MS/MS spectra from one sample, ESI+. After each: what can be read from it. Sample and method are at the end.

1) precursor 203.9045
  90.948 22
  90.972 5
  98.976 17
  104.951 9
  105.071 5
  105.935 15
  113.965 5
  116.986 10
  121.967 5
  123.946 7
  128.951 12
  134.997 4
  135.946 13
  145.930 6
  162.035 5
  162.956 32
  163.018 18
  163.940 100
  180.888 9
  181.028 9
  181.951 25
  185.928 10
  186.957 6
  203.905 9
Reads as inorganic or metal-containing ion. Estimated probability 0.80. Eluted at 0.3 min.

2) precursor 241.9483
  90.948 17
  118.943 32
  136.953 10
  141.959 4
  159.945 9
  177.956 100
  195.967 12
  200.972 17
Reads as inorganic or metal-containing ion. Estimated probability 0.65. Eluted at 0.3 min.

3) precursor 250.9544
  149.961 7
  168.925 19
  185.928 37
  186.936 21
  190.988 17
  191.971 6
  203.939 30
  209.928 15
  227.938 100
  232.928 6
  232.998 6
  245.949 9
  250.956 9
Reads as inorganic or metal-containing ion. Estimated probability 0.80. Eluted at 0.4 min.

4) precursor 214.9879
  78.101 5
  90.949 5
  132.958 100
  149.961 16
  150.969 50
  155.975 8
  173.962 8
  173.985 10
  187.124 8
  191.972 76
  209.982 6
Reads as inorganic or metal-containing ion. Estimated probability 0.80. Eluted at 5.0 min.

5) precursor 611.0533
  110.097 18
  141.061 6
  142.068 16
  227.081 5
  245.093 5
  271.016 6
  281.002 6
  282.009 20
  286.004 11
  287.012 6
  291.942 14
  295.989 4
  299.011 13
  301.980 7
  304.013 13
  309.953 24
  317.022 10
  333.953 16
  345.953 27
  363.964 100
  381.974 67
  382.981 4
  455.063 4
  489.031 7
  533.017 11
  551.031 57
Losses from the precursor: C2H4O2 to 551.031. No confident formula. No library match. Eluted at 5.2 min.

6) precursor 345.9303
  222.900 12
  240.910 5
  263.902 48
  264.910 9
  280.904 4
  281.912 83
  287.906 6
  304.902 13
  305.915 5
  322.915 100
Reads as inorganic or metal-containing ion. Estimated probability 0.80. Eluted at 5.2 min.

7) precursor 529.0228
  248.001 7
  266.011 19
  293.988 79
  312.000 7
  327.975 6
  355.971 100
Formula candidates: C19H17N2O12S2+, score 0.11. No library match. Eluted at 5.5 min.

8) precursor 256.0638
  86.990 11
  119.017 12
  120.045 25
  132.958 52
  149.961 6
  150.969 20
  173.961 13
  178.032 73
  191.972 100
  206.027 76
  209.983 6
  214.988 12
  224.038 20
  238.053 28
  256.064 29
Ion C11H14NO4S+, likely [M+H]+ of C11H13NO4S; structure open. Estimated probability 0.91. Eluted at 5.8 min.
Peak assignments: 256.064 C11H14NO4S+ precursor; 238.053 C11H12NO3S+; 224.038 C10H10NO3S+; 206.027 C10H8NO2S+; 178.032 C9H8NOS+; 132.958 C3HO4S+; 120.045 C7H6NO+; 119.017 C4H7O2S+; 86.990 C3H3OS+

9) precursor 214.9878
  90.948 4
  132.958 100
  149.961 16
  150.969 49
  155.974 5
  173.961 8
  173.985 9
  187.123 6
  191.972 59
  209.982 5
Reads as inorganic or metal-containing ion. Estimated probability 0.80. Eluted at 5.8 min.

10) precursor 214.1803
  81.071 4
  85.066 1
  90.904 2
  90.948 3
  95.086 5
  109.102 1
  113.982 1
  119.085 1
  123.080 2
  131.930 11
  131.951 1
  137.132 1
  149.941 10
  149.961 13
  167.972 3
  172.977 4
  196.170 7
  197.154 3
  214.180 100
Composition C12H24NO2+; not identified further. Eluted at 7.0 min.

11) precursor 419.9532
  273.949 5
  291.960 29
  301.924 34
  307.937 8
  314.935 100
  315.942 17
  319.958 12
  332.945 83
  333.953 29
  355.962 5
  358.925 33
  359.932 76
Reads as inorganic or metal-containing ion. Estimated probability 0.80. Eluted at 7.0 min.

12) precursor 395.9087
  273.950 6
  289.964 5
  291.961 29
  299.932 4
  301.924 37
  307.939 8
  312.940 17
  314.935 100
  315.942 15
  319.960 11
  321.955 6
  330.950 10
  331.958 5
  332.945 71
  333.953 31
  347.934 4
Reads as inorganic or metal-containing ion. Estimated probability 0.80. Eluted at 7.1 min.

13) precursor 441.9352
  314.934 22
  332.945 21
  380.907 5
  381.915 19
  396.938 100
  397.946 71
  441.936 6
Reads as inorganic or metal-containing ion. Estimated probability 0.80. Eluted at 7.1 min.

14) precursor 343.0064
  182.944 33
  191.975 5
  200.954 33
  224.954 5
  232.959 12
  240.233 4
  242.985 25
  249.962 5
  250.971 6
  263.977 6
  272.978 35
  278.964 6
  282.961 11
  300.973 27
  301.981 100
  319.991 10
Reads as inorganic or metal-containing ion. Estimated probability 0.80. Eluted at 7.2 min.

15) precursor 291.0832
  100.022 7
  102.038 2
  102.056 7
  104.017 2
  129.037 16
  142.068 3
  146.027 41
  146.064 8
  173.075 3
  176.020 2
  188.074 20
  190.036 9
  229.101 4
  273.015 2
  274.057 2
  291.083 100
Ion formula probably C11H19N2O3S2+. Class: Carboxylic acids and derivatives. Estimated probability 0.82. Eluted at 7.2 min.
Peak assignments: 291.083 C11H19N2O3S2+ precursor; 274.057 C11H16NO3S2+; 229.101 C10H17N2O2S+; 190.036 C7H12NOS2+; 188.074 C8H14NO2S+; 176.020 C6H10NOS2+; 173.075 C7H13N2OS+; 146.064 C6H12NOS+; 146.027 C5H8NO2S+; 142.068 C7H12NS+; 129.037 C6H9OS+; 104.017 C3H6NOS+; 102.056 C4H8NO2+; 102.038 C4H8NS+; 100.022 C4H6NS+

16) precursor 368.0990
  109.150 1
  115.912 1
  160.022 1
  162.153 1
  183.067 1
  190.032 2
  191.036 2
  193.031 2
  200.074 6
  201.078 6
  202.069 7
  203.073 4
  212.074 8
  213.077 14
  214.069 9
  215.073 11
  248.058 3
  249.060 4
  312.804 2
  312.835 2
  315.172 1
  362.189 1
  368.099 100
Formula candidates: C17H22NO4S2+, score 0.15. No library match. Eluted at 7.4 min.

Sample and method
Species: Escherichia coli
Instrument: Q Exactive
Run details: material: culture extract; strain: Nissle; method: with iron addition; treatment: domoic acid
Dataset: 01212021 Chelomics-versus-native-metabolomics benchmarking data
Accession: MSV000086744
